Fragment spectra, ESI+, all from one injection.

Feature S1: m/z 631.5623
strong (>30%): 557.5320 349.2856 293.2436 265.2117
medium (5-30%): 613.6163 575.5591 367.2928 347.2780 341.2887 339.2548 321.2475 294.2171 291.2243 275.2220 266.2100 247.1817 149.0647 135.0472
Composition C41H75O4+; not identified further. A better scan would help confirm this. Much of the strong signal is not assigned to this ion. Retention 4225 s.

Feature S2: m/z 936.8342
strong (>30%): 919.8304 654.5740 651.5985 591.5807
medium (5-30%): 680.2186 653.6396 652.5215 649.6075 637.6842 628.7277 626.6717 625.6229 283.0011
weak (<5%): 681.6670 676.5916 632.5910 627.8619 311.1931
Ion formula probably C61H110NO5+. Retention 4230 s.

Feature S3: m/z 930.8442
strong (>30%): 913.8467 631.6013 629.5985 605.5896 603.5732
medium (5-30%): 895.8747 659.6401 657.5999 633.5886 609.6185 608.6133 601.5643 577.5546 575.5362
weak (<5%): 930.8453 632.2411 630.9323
Ion C59H112NO6+, likely [M+NH4]+ of C59H108O6; structure open. Retention 4232 s.

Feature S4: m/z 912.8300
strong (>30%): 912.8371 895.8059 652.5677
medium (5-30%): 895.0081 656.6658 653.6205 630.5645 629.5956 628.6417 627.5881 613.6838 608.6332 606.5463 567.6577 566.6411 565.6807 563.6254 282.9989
Ion formula probably C59H110NO5+. A better scan would help confirm this. Retention 4233 s.

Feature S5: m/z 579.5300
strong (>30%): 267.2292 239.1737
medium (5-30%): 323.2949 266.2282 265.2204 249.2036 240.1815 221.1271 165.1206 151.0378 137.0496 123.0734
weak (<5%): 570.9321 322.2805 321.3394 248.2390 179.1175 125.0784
Ion formula probably C37H71O4+. A better scan would help confirm this. Retention 4237 s.

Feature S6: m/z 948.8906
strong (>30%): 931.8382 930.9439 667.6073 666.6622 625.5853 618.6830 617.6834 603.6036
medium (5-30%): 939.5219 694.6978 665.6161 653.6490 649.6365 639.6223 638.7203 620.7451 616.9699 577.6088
Ion formula probably C60H118NO6+. Retention 4240 s.

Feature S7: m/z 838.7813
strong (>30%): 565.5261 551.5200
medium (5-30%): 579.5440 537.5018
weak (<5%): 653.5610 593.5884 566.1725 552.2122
Composition C52H104NO6+; not identified further. A better scan would help confirm this. Retention 4242 s.

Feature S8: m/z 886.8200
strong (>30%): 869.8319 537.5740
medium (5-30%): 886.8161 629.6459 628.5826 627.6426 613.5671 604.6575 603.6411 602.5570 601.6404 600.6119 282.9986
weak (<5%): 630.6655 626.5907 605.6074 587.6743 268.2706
Ion formula probably C57H108NO5+. A better scan would help confirm this. Retention 4246 s.

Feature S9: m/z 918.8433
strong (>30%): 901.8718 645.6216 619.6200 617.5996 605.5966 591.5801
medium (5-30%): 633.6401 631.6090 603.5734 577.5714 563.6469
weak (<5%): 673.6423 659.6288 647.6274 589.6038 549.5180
Ion formula probably C58H112NO6+. A better scan would help confirm this. Retention 4250 s.

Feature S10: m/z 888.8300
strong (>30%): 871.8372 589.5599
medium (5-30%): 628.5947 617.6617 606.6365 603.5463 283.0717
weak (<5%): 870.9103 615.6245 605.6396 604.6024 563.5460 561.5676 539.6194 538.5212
Ion formula probably C57H110NO5+. A better scan would help confirm this. Retention 4252 s.

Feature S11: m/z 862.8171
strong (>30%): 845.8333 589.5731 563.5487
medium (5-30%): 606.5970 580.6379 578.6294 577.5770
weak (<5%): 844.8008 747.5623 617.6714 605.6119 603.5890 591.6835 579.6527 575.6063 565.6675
Ion formula probably C55H108NO5+. A better scan would help confirm this. Retention 4253 s.

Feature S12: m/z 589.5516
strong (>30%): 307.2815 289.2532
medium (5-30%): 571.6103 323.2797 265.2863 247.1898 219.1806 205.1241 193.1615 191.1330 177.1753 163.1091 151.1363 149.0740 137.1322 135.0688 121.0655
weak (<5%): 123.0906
Ion formula probably C39H73O3+. A better scan would help confirm this. Much of the strong signal is not assigned to this ion. Retention 4254 s.

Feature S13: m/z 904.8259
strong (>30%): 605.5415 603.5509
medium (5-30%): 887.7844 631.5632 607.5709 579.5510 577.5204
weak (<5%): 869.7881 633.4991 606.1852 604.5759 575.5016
Ion formula probably C57H110NO6+. A better scan would help confirm this. Retention 4255 s.

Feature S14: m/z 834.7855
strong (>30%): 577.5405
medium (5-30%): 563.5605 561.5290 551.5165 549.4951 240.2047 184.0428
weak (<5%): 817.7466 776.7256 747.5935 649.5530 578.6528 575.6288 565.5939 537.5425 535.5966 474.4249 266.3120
Ion formula probably C53H104NO5+. Retention 4256 s.

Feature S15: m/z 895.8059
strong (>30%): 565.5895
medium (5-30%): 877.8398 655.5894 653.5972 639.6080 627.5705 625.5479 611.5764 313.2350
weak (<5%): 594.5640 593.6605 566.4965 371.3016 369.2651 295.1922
Ion C59H107O5+, likely [M+H]+ of C59H106O5; structure open. A better scan would help confirm this. Retention 4262 s.
Peak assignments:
  627.5705 C42H75O3+
  565.5895 C38H77O2+
  313.2350 C18H33O4+

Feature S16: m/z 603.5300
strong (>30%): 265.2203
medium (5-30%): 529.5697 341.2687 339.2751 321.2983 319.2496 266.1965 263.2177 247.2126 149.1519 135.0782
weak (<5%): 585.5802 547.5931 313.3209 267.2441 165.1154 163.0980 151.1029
Ion formula probably C39H71O4+. A better scan would help confirm this. Much of the strong signal is not assigned to this ion. Retention 4263 s.

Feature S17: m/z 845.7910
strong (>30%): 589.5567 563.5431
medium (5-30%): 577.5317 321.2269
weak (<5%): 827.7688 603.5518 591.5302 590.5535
Ion formula probably C55H105O5+. Retention 4265 s.

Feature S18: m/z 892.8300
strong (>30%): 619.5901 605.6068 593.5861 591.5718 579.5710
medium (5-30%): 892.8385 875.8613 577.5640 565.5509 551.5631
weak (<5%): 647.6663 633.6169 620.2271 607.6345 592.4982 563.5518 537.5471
Composition C56H110NO6+; not identified further. A better scan would help confirm this. Retention 4266 s.

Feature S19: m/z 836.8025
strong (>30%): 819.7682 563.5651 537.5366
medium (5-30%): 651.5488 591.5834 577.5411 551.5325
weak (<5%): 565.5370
Ion formula probably C53H106NO5+. A better scan would help confirm this. Retention 4270 s.

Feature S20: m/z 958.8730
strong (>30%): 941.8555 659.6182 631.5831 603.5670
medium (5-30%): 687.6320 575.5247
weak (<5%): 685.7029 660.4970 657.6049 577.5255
Ion formula probably C61H116NO6+. Retention 4271 s.
Peak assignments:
  631.5831 C38H79O6+
  603.5670 C40H75O3+

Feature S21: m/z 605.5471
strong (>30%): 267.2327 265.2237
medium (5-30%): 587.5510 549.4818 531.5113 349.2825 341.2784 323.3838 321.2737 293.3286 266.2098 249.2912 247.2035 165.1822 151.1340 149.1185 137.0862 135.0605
Composition C39H73O4+; not identified further. A better scan would help confirm this. Retention 4273 s.

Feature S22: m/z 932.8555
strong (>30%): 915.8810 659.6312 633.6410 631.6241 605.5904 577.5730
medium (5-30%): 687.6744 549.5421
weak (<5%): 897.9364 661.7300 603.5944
Ion formula probably C59H114NO6+. A better scan would help confirm this. Retention 4276 s.

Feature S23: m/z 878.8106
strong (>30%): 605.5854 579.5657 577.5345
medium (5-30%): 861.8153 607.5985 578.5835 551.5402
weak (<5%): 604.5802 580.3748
Ion formula probably C55H108NO6+. Retention 4276 s.

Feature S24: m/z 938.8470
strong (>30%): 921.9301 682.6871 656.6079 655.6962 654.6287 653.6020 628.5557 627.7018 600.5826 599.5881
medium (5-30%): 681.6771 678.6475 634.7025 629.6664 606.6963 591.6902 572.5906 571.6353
Ion formula probably C61H112NO5+. This ion alone may not settle the call. Retention 4278 s.

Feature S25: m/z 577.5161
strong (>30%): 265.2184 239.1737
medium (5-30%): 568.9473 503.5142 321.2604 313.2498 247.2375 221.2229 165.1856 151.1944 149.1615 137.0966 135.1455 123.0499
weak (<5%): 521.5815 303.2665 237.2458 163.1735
Ion formula probably C37H69O4+. Retention 4278 s.

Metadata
Sample origin: Homo sapiens
Mass spectrometer: LTQ Orbitrap Velos
Preparation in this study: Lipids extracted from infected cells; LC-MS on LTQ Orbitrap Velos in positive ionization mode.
Sample metadata: strain: 2B4; method: lipidomics, positive ionization, LTQ Orbitrap Velos; treatment: icSARS-CoV delta ORF6 mutant infection; material: cells; time: 60 h post-infection; dose: MOI 5
Data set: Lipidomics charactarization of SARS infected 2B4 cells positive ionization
Keywords: proteomics
Accession: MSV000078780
